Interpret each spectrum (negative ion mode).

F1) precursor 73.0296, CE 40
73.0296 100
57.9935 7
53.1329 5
Composition C3H5O2-; not identified further. May be an in-source fragment. RT 2.5 min.

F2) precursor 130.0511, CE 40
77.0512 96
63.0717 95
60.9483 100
Ion formula probably C5H8NO3-. The spectrum may be mixed. RT 2.7 min.

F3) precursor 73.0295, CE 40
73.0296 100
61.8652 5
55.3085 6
Composition C3H5O2-; not identified further. May be an in-source fragment. RT 3.1 min.

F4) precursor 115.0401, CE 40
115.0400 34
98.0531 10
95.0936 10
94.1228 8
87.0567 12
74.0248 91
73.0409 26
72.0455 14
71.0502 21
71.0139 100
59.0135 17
Composition C5H7O3-; not identified further. RT 4.3 min.

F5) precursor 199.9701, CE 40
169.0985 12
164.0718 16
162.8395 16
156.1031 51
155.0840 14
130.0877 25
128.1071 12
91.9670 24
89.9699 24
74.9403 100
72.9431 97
No confident match or formula. RT 6.7 min.

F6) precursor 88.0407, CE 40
88.0407 100 = precursor
71.0140 20 = C3H3O2- (loss of NH3)
59.0136 4 = C2H3O2- (loss of CH3N)
Tentatively Alanine, CC(N)C(=O)O or a related isomer (C3H7NO2, [M-H]-). Class: Carboxylic acids and derivatives. Estimated probability 0.53. RT 8.0 min.
Structure candidates for C3H7NO2 [M-H]-, most likely first: Alanine, CC(N)C(=O)O, p=0.41; beta-Alanine, NCCC(=O)O, p=0.06; none of these, p=0.53

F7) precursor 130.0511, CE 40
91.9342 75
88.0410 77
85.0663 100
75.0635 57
Ion formula probably C5H8NO3-. The spectrum may be mixed. RT 8.1 min.

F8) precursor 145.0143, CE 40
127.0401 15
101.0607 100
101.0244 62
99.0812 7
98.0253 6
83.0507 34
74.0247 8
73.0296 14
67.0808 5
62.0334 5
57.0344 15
Ion formula probably C5H5O5-. The call may need more than this one scan. RT 8.8 min.

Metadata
Organism: Mus musculus
Mass spectrometer: Thermo Q Exactive Orbitrap
Material: T cells
Extract: 80% methanol
Run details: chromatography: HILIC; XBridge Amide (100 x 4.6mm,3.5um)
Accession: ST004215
